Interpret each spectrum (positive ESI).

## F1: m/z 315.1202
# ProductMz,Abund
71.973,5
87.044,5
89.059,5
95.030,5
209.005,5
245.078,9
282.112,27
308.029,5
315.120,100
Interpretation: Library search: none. No formula scored well. Fragments with one fitting formula: 89.059 C4H9O2+, 87.044 C4H7O2+. Commonly read as 89.059 (polyethylene glycol unit), though other structures fit. tR 26.2 min.

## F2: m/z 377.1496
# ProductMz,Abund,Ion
57.070,4,C4H9+
177.066,5,C9H9N2O2+
345.159,4,
347.102,5,C20H15N2O4+
348.107,4,
361.119,4,C21H17N2O4+
362.126,16,C21H18N2O4+•
363.169,6,
375.190,4,
377.149,100,C22H21N2O4+ (precursor)
Interpretation: Best ion formula, uncertain: C22H21N2O4+. tR 26.2 min.

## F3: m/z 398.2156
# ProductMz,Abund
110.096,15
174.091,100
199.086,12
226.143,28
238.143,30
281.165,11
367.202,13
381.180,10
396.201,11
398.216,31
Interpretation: Likely formula C23H28N2O4 ([M+H]+, ion C23H29N2O4+). The selected precursor is its M+1 isotope peak. tR 26.2 min.

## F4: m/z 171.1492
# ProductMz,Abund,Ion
55.055,4,C4H7+
72.045,47,C3H6NO+
83.086,12,C6H11+
88.076,2,
88.953,2,
89.071,70,C3H9N2O+
171.149,100,C9H19N2O+ (precursor)
Interpretation: Likely formula C9H18N2O ([M+H]+, ion C9H19N2O+). tR 26.2 min.
Candidates for C9H18N2O [M+H]+, with the chance of each: 3-Cyclohexyl-1,1-dimethylurea, CN(C)C(=O)NC1CCCCC1: 0.14 | not listed: 0.86

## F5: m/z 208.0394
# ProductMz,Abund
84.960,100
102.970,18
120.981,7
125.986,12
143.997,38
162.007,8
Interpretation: Reads as calcium adduct ion (CaC7H10N3O2+). tR 26.2 min.

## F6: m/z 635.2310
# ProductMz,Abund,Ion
116.909,2,
163.039,5,C9H7O3+
207.065,22,C11H11O4+
222.024,3,
381.179,3,
404.831,3,
455.190,23,
456.192,3,
560.394,3,
635.230,100,C29H40NaO14+ (precursor)
Interpretation: Likely formula C29H40O14 ([M+Na]+, ion C29H40NaO14+). This ion alone may not settle the call. tR 26.2 min.

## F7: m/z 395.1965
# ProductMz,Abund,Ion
174.091,11,C11H12NO+
227.117,10,C14H15N2O+
279.149,5,C18H19N2O+
281.164,8,C18H21N2O+
376.260,4,
380.174,11,C22H24N2O4+•
381.138,10,
381.186,9,
393.182,6,
395.197,100,C23H27N2O4+ (precursor)
Interpretation: Likely formula C23H26N2O4 ([M+H]+, ion C23H27N2O4+). tR 26.1 min.

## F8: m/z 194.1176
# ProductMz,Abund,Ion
58.066,15,C3H8N+
71.952,15,
89.060,28,
112.979,3,
130.989,7,
133.086,8,
135.044,56,C8H7O2+
136.047,5,
192.175,3,
194.117,100,C11H16NO2+ (precursor)
Interpretation: Best ion formula, uncertain: C11H16NO2+. This spectrum alone may not be enough to confirm it. tR 26.2 min.
Candidates, with the chance of each: (3-carboxyphenyl)methyl-trimethylazanium, C[N+](C)(C)Cc1cccc(C(=O)O)c1 as [M]+: 0.16 | (4-carboxyphenyl)methyl-trimethylazanium, C[N+](C)(C)Cc1ccc(C(=O)O)cc1 as [M]+: 0.12 | 1,3-Benzodioxolylbutanamine, CCC(N)Cc1ccc2c(c1)OCO2 as [M+H]+: 0.08 | not listed: 0.64

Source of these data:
Species: Mitragyna speciosa
Mass spectrometer: Q Exactive Plus
Material: leaf
Method: positive mode, Q Exactive Plus
Strain: red vein
Data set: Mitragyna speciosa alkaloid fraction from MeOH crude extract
Tags: Natural Product
